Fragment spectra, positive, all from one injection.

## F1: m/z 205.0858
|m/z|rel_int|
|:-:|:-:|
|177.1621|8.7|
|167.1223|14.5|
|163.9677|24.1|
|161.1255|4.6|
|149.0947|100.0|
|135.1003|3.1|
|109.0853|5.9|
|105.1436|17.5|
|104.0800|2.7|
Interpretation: Ion formula C12H13O3+; adduct and structure open. This scan alone may not settle the call. Eluted at 25.9 min.

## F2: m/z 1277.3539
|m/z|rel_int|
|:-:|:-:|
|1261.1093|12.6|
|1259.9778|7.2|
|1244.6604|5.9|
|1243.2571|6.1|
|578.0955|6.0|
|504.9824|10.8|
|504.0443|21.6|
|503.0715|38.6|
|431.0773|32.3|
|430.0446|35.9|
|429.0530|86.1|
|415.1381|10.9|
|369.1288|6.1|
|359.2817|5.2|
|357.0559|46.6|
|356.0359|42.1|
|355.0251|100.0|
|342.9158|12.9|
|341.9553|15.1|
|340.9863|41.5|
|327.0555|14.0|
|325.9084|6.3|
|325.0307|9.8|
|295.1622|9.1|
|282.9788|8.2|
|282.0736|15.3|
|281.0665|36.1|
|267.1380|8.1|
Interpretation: Reads as siloxane background ion. This scan alone may not settle the call. Estimated probability 0.93. Eluted at 25.9 min.

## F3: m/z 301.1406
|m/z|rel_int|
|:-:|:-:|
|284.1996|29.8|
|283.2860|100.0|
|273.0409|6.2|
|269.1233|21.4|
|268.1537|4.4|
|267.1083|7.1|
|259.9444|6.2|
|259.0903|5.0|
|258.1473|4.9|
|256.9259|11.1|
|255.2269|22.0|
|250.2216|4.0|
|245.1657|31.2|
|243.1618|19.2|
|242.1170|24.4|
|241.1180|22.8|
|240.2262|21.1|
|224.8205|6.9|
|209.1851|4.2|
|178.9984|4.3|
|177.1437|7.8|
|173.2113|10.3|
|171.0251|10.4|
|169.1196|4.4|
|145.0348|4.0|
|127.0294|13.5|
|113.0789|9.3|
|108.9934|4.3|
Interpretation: Best ion formula, uncertain: C16H22NaO4+. This scan alone may not settle the call. Much of the strong signal is not assigned to this ion. Eluted at 26.1 min.

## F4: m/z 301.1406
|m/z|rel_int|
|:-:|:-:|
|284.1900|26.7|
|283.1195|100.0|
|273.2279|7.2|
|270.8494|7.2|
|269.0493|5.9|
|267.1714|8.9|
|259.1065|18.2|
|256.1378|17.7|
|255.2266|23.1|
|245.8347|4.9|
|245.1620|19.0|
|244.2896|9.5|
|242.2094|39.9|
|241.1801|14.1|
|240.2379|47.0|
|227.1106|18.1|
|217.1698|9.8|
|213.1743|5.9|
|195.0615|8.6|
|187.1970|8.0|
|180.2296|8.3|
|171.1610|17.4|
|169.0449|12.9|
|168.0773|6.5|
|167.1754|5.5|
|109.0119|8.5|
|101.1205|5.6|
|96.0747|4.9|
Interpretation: Best ion formula, uncertain: C16H22NaO4+. This scan alone may not settle the call. Much of the strong signal is not assigned to this ion. Eluted at 26.2 min.

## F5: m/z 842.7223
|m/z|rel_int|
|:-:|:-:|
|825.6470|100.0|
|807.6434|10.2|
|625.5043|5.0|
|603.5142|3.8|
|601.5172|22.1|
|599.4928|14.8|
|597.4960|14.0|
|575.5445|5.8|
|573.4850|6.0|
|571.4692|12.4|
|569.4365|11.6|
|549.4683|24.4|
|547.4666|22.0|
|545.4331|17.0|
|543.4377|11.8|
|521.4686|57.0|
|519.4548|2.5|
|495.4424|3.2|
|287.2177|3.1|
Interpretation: Best ion formula, uncertain: C53H96NO6+. Much of the strong signal is not assigned to this ion. Eluted at 26.3 min.

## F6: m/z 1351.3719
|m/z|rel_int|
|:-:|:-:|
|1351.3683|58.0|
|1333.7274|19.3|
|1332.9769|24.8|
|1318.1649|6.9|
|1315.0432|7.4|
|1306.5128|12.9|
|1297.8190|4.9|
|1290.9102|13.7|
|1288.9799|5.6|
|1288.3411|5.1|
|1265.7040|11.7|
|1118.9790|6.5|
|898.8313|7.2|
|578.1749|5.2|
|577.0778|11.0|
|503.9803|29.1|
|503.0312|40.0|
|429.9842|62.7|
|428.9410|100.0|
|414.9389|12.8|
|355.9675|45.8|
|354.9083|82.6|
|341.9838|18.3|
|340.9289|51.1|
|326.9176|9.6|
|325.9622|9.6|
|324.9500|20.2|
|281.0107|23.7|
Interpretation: Reads as siloxane background ion. This scan alone may not settle the call. Estimated probability 0.93. Eluted at 26.3 min.

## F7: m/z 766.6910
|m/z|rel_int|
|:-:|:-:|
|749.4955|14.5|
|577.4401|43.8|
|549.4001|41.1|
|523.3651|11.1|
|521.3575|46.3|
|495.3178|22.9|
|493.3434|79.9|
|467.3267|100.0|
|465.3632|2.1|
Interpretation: Ion formula C47H92NO6+; adduct and structure open. This scan alone may not settle the call. Much of the strong signal is not assigned to this ion. Eluted at 26.4 min.

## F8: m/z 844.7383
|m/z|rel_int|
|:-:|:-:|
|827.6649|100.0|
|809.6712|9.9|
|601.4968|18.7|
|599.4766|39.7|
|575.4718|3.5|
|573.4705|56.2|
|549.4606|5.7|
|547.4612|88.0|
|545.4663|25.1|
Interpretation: Ion formula C53H98NO6+; adduct and structure open. Eluted at 26.5 min.

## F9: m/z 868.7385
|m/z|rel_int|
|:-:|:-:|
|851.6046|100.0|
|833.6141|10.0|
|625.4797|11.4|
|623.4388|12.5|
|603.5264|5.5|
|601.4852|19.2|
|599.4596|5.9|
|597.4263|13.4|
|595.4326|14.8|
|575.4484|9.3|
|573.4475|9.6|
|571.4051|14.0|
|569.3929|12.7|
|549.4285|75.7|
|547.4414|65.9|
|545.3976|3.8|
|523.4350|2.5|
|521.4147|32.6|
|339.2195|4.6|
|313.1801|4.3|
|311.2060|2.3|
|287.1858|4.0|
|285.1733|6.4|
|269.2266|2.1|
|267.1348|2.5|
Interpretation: Best ion formula, uncertain: C55H98NO6+. This scan alone may not settle the call. Much of the strong signal is not assigned to this ion. Eluted at 26.5 min.

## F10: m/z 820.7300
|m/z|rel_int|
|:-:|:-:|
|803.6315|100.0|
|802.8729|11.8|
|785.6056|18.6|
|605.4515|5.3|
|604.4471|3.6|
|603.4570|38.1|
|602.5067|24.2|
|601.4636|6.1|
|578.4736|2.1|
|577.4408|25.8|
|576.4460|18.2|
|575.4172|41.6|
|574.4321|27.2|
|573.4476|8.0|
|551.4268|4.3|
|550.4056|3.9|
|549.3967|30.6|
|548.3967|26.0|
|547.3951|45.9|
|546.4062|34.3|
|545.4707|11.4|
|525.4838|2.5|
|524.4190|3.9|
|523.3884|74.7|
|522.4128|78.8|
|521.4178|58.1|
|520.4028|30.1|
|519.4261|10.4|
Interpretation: Best ion formula, uncertain: C51H96NO6+. The selected precursor is its M+2 isotope peak. Eluted at 26.6 min.

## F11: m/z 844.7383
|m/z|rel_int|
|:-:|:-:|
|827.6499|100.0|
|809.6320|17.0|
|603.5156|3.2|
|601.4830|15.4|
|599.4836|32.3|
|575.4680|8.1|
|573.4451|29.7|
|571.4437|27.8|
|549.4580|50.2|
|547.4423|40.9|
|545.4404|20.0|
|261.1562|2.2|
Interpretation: Ion formula C53H98NO6+; adduct and structure open. This scan alone may not settle the call. Much of the strong signal is not assigned to this ion. Eluted at 26.7 min.

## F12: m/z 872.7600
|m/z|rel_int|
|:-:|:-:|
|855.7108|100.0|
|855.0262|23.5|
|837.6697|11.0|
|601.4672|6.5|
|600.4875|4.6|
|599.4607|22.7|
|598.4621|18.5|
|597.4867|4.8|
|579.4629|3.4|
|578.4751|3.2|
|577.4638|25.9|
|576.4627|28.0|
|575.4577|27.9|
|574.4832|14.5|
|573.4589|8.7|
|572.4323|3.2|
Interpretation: Best ion formula, uncertain: C55H100NO6+. The selected precursor is its M+2 isotope peak. Eluted at 26.8 min.

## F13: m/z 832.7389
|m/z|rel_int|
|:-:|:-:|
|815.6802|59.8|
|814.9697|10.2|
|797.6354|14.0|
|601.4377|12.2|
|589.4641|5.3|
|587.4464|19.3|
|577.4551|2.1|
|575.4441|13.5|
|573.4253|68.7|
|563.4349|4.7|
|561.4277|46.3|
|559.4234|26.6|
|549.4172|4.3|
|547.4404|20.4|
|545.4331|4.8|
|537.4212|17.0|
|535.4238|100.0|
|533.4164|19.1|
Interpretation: Best ion formula, uncertain: C52H98NO6+. Much of the strong signal is not assigned to this ion. Eluted at 26.8 min.

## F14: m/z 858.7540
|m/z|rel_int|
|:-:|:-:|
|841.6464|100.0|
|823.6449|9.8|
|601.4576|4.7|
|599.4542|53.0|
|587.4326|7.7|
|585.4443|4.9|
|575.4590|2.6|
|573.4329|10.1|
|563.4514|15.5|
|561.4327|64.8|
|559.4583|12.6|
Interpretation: Ion formula C54H100NO6+; adduct and structure open. This scan alone may not settle the call. Much of the strong signal is not assigned to this ion. Eluted at 26.9 min.

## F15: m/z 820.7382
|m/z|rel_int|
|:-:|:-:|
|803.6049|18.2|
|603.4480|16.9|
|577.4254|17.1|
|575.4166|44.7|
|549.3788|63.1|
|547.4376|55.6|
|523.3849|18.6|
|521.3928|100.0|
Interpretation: Ion formula C51H98NO6+; adduct and structure open. This scan alone may not settle the call. Much of the strong signal is not assigned to this ion. Eluted at 27.0 min.

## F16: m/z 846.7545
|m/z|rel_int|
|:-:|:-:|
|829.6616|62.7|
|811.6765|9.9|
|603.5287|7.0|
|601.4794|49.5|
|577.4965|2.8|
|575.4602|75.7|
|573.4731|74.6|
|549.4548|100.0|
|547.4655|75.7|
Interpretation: Best ion formula, uncertain: C53H100NO6+. Much of the strong signal is not assigned to this ion. Eluted at 27.0 min.

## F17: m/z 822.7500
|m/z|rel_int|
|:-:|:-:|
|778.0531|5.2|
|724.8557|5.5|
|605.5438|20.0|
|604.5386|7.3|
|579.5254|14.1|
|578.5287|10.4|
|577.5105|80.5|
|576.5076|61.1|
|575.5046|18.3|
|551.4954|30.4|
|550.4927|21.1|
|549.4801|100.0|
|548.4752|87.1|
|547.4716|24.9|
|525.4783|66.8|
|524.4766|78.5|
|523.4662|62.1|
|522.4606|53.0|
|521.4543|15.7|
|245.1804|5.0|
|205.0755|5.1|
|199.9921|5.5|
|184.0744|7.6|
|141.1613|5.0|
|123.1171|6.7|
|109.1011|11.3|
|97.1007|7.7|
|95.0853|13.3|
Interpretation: Best ion formula, uncertain: C51H100NO6+. This scan alone may not settle the call. Eluted at 27.0 min.

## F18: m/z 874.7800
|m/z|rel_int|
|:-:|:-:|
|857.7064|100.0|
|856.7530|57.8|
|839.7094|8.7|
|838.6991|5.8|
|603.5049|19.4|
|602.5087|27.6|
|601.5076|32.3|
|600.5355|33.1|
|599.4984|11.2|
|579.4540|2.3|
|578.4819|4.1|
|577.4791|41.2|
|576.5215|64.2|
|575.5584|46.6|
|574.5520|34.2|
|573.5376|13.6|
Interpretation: Best ion formula, uncertain: C55H102NO6+. The selected precursor is its M+2 isotope peak. Eluted at 27.1 min.

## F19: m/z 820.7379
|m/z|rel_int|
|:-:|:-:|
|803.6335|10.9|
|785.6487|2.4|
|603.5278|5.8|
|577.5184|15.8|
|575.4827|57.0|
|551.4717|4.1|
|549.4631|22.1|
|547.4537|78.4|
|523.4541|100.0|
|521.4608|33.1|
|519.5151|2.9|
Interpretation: Ion formula C51H98NO6+; adduct and structure open. This scan alone may not settle the call. Much of the strong signal is not assigned to this ion. Eluted at 27.1 min.

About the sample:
Species: Homo sapiens
MS platform: LTQ Velos ETD
Method: LC-MS/MS lipidomics, positive mode
Material: blood plasma
Clinical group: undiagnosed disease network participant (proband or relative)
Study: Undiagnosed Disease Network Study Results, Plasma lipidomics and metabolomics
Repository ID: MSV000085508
